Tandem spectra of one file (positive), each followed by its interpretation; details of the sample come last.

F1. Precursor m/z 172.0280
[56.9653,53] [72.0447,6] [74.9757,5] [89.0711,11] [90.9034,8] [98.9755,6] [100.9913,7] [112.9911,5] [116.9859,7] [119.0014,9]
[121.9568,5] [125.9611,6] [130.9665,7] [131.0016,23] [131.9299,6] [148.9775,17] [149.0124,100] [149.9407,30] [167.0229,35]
Reads as calcium adduct ion (CaC6H9N2Na+). Observed at 7.5 min.

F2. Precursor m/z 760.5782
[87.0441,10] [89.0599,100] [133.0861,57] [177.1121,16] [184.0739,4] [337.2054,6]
Tentatively CCCCCCCCCCCCCCOCCOCCOCCOCCOCCOCCOCCOCCOCCOCCOCCOCCO or a related isomer (C38H78O13, [M+NH4]+). Class: Organooxygen compounds. Observed at 7.5 min.
Fragment ions: m/z 87.0441 C4H7O2+; m/z 89.0599 C4H9O2+; m/z 133.0861 C6H13O3+; m/z 177.1121 C8H17O4+
Candidates for C38H78O13 [M+NH4]+, with the chance of each: CCCCCCCCCCCCCCOCCOCCOCCOCCOCCOCCOCCOCCOCCOCCOCCOCCO 65%; not listed 35%

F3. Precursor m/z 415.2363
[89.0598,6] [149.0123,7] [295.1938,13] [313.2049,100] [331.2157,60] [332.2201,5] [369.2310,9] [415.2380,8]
Low-mass fragments fit 89.0598 C4H9O2+. Ranked ion formulas (unconfirmed): C19H35N4O4S+ (score 0.09, explains 92%). Observed at 7.6 min.

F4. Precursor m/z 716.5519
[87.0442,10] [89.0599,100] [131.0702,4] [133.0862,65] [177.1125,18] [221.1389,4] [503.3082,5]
Ion C36H78NO12+, likely [M+NH4]+ of C36H74O12; structure open. Class: Organooxygen compounds. Observed at 7.6 min.
Fragment ions: m/z 87.0442 C4H7O2+; m/z 89.0599 C4H9O2+; m/z 133.0862 C6H13O3+; m/z 177.1125 C8H17O4+; m/z 503.3082 C22H47O12+
Candidates for C36H74O12 [M+NH4]+, with the chance of each: CCCCCCCCCCCCCCOCCOCCOCCOCCOCCOCCOCCOCCOCCOCCOCCO 46%; not listed 54%

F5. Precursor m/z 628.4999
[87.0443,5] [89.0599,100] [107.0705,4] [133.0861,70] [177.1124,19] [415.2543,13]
Tentatively CCCCCCCCCCCCCCOCCOCCOCCOCCOCCOCCOCCOCCOCCO or a related isomer (C32H66O10, [M+NH4]+). Observed at 7.6 min.
Fragment ions: m/z 87.0443 C4H7O2+; m/z 89.0599 C4H9O2+; m/z 133.0861 C6H13O3+; m/z 177.1124 C8H17O4+; m/z 415.2543 C18H39O10+
Candidates for C32H66O10 [M+NH4]+, with the chance of each: CCCCCCCCCCCCCCOCCOCCOCCOCCOCCOCCOCCOCCOCCO 66%; not listed 34%

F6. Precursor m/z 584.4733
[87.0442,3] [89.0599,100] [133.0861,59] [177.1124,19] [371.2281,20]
Tentatively CCCCCCCCCCCCCCOCCOCCOCCOCCOCCOCCOCCOCCO or a related isomer (C30H62O9, [M+NH4]+). Class: Organooxygen compounds. Observed at 7.6 min.
Fragment ions: m/z 89.0599 C4H9O2+; m/z 133.0861 C6H13O3+; m/z 177.1124 C8H17O4+; m/z 371.2281 C16H35O9+
Candidates for C30H62O9 [M+NH4]+, with the chance of each: CCCCCCCCCCCCCCOCCOCCOCCOCCOCCOCCOCCOCCO 60%; not listed 40%

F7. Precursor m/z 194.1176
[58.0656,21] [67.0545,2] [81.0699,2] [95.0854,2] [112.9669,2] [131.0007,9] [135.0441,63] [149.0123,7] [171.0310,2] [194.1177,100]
Tentatively (4-carboxyphenyl)methyl-trimethylazanium, C[N+](C)(C)Cc1ccc(C(=O)O)cc1 or a related isomer (C11H16NO2, [M]+). Observed at 7.6 min.
Fragment ions: m/z 58.0656 C3H8N+ (loss of C8H8O2); m/z 135.0441 C8H7O2+ (loss of C3H9N); m/z 194.1177 precursor
Candidates for C11H16NO2 [M]+, with the chance of each: (4-carboxyphenyl)methyl-trimethylazanium, C[N+](C)(C)Cc1ccc(C(=O)O)cc1 33%; (3-carboxyphenyl)methyl-trimethylazanium, C[N+](C)(C)Cc1cccc(C(=O)O)c1 6%; not listed 61%

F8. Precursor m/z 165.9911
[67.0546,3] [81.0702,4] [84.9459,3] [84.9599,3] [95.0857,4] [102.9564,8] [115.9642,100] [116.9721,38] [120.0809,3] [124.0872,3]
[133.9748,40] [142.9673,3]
Likely inorganic or metal-containing ion. Observed at 7.6 min.

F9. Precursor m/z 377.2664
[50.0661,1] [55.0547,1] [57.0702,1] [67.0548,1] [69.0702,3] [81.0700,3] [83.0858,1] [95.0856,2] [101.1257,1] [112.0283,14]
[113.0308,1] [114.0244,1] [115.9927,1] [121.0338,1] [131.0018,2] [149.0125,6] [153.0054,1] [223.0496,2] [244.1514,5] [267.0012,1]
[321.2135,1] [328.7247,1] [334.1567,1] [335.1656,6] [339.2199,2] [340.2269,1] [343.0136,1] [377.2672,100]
Low-mass fragments fit 95.0856 C7H11+, 83.0858 C6H11+, 81.0700 C6H9+, 69.0702 C5H9+, 67.0548 C5H7+, 55.0547 C4H7+. Observed at 7.7 min.

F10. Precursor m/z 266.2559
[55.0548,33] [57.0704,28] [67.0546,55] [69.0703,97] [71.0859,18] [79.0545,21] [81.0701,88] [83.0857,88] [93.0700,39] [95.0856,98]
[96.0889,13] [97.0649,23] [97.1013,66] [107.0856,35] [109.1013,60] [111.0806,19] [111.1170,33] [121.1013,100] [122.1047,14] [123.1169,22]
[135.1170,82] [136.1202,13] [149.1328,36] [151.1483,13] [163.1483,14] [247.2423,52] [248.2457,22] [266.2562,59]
Probably FA 18:1, C18H34O2, as [M+H-H2O]+. What was isolated is the M+1 isotope of that ion. Observed at 7.7 min.

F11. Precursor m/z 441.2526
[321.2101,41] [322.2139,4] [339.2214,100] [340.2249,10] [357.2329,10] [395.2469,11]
Mass differences fit CH2O2 to 395.2469. Ranked ion formulas (unconfirmed): C21H37N4O4S+ (score 0.44, explains 93%); C20H43O6P2+ (score 0.42, explains 87%). Observed at 7.7 min.

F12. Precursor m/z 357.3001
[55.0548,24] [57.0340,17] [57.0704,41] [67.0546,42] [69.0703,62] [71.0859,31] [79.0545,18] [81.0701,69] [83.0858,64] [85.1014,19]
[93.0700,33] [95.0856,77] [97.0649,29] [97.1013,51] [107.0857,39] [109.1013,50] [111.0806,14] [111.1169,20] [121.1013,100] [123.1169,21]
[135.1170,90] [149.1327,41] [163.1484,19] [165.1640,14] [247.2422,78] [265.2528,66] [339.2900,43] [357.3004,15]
Tentatively the lipid MG 18:1 (C21H40O4, [M+H]+). Observed at 7.7 min.
Fragment ions: m/z 55.0548 C4H7+; m/z 57.0340 C3H5O+; m/z 57.0704 C4H9+; m/z 67.0546 C5H7+; m/z 69.0703 C5H9+; m/z 71.0859 C5H11+; m/z 79.0545 C6H7+; m/z 81.0701 C6H9+; m/z 83.0858 C6H11+; m/z 85.1014 C6H13+; m/z 93.0700 C7H9+; m/z 95.0856 C7H11+; m/z 97.0649 C6H9O+; m/z 97.1013 C7H13+; m/z 107.0857 C8H11+; m/z 109.1013 C8H13+; m/z 111.0806 C7H11O+; m/z 111.1169 C8H15+; m/z 121.1013 C9H13+; m/z 123.1169 C9H15+; m/z 135.1170 C10H15+; m/z 149.1327 C11H17+; m/z 163.1484 C12H19+ (loss of C9H22O4); m/z 165.1640 C12H21+ (loss of C9H20O4); m/z 247.2422 C18H31+ (loss of C3H10O4); m/z 265.2528 C18H33O+ (loss of C3H8O3); m/z 339.2900 C21H39O3+ (loss of H2O); m/z 357.3004 precursor

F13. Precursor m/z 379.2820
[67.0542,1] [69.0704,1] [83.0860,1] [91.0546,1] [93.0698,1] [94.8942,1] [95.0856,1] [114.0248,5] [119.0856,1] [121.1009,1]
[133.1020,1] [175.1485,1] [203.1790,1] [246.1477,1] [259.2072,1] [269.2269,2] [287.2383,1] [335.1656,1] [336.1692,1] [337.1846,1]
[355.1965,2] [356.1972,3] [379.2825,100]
Composition C21H40NaO4+; not identified further. This ion alone may not settle the call. Observed at 7.7 min.

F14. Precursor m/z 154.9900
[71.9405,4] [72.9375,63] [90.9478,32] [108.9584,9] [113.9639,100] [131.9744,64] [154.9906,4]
Likely inorganic or metal-containing ion. Observed at 7.8 min.

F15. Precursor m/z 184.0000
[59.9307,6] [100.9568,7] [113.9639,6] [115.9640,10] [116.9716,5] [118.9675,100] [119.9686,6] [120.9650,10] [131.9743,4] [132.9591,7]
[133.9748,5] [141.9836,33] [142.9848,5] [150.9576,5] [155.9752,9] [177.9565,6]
Likely inorganic or metal-containing ion. Observed at 7.9 min.

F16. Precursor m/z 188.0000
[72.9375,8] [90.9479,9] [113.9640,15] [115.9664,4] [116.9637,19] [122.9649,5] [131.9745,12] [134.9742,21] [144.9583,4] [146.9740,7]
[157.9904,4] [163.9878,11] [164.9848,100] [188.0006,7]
Likely inorganic or metal-containing ion. Observed at 7.9 min.

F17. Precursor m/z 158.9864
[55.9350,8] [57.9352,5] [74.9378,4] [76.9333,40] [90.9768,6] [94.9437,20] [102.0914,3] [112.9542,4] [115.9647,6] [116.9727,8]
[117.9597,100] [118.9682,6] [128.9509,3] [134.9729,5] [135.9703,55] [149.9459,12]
Likely inorganic or metal-containing ion. Observed at 7.9 min.

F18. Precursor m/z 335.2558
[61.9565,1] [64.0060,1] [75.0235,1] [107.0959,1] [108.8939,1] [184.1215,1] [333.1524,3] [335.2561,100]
Composition C19H36NaO3+; not identified further. This ion alone may not settle the call. Observed at 8.0 min.

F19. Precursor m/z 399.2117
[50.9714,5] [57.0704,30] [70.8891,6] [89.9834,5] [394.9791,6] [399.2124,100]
Low-mass fragments fit 57.0704 C4H9+. Ranked ion formulas (unconfirmed): C31H27+ (score 0.20, explains 37%). Observed at 8.0 min.

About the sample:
Source: Mus musculus
Mass spectrometer: Q Exactive
Study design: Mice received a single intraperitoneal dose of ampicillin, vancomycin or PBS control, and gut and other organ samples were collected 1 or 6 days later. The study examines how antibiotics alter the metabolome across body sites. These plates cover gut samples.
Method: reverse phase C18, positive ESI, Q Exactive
Extract: methanol-water (1:1)
Material: ileum
Study: ABX 3D Mouse Plates 1-16
